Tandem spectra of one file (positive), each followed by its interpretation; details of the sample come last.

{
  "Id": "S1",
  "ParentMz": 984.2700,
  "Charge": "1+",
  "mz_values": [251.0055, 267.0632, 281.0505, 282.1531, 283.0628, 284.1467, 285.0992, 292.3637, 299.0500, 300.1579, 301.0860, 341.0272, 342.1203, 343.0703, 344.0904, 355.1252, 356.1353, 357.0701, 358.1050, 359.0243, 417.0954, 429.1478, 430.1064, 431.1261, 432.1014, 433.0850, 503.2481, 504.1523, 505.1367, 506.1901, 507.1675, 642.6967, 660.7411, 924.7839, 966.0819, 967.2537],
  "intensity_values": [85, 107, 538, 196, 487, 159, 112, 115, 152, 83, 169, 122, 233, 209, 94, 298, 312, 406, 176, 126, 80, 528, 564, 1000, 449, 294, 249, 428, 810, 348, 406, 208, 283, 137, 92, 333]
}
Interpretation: Reads as siloxane background ion. A better scan would help confirm this. Observed at 24.8 min.

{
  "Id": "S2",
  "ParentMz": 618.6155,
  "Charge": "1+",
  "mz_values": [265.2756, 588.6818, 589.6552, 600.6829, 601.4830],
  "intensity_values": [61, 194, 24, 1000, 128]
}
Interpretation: Reads as inorganic or metal-containing ion. A better scan would help confirm this. Observed at 24.9 min.

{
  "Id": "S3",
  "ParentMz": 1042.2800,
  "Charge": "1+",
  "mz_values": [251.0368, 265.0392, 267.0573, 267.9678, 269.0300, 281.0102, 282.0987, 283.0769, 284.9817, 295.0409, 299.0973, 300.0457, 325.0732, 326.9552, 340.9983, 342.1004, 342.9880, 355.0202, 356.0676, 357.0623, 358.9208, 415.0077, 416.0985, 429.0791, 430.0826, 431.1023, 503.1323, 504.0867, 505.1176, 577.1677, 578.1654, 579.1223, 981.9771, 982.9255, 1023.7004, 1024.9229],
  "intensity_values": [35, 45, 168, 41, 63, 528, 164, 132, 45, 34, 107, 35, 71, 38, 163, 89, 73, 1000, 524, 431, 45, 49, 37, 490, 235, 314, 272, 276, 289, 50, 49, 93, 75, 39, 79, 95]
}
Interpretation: Reads as siloxane background ion. A better scan would help confirm this. Observed at 24.9 min.

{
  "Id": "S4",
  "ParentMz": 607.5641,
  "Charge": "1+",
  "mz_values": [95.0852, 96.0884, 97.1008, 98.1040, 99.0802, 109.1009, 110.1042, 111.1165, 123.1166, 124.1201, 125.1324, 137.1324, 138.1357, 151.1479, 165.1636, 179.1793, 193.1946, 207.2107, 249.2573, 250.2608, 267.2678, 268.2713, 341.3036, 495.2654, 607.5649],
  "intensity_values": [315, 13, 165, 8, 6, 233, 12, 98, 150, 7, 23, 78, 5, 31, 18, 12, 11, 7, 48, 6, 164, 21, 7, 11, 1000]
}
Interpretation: Peaks explained: 267.2678 C18H35O+, 123.1166 C9H15+, 111.1165 C8H15+, 109.1009 C8H13+, 97.1008 C7H13+, 95.0852 C7H11+. Ion formula C39H75O4+; adduct and structure open. Likely class: Glycerolipids. Observed at 25.1 min.

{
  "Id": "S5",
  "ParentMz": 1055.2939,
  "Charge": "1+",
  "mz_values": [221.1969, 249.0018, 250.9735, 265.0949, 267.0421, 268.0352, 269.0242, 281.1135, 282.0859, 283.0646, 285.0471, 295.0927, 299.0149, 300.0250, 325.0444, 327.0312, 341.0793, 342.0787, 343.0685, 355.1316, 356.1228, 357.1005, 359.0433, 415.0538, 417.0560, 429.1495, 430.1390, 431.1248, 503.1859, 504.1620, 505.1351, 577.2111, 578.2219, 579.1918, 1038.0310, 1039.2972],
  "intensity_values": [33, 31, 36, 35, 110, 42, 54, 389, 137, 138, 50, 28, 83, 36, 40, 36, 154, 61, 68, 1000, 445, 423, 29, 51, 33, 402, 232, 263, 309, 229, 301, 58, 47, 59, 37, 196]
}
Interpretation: Reads as siloxane background ion. A better scan would help confirm this. Observed at 25.1 min.

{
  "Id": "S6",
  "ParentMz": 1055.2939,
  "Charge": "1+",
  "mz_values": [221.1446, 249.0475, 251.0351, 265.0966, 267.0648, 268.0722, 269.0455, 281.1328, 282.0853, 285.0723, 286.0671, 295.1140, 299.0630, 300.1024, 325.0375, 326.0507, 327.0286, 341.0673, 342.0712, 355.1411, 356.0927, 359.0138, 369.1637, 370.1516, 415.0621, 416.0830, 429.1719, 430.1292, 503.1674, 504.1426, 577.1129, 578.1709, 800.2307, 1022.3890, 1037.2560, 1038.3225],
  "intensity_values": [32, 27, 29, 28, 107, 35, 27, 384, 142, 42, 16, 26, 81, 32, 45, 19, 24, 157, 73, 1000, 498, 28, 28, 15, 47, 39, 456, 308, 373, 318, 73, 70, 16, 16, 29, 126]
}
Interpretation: Reads as siloxane background ion. A better scan would help confirm this. Observed at 25.1 min.

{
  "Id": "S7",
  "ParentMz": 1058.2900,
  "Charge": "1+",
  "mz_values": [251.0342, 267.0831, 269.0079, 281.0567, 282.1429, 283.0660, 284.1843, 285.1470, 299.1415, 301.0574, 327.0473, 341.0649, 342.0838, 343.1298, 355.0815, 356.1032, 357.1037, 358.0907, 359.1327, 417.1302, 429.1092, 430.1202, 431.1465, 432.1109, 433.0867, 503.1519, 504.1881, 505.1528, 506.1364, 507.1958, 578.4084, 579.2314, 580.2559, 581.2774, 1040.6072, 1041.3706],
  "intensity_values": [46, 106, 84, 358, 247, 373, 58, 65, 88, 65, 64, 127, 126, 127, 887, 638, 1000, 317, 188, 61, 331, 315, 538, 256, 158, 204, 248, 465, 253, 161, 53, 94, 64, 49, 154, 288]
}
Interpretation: Reads as siloxane background ion. A better scan would help confirm this. Observed at 25.1 min.

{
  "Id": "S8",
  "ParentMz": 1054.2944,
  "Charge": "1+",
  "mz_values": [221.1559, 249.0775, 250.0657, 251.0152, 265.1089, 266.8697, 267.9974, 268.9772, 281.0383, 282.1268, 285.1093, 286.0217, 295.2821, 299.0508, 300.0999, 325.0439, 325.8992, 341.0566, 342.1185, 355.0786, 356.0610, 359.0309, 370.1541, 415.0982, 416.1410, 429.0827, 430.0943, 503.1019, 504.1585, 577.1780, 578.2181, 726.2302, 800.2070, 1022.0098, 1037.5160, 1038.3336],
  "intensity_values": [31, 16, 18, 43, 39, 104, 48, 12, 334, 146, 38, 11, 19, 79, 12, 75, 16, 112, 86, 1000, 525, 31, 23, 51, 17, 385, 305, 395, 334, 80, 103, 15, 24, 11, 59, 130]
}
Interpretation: Reads as siloxane background ion. A better scan would help confirm this. Observed at 25.2 min.

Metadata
Organism: Homo sapiens
Mass spectrometer: LTQ Velos ETD
Study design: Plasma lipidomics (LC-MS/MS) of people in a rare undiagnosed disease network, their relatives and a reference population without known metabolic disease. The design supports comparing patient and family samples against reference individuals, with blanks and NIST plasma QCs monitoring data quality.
Run details: method: LC-MS/MS lipidomics positive mode; material: blood plasma; clinical group: reference population, no known metabolic disease
Dataset: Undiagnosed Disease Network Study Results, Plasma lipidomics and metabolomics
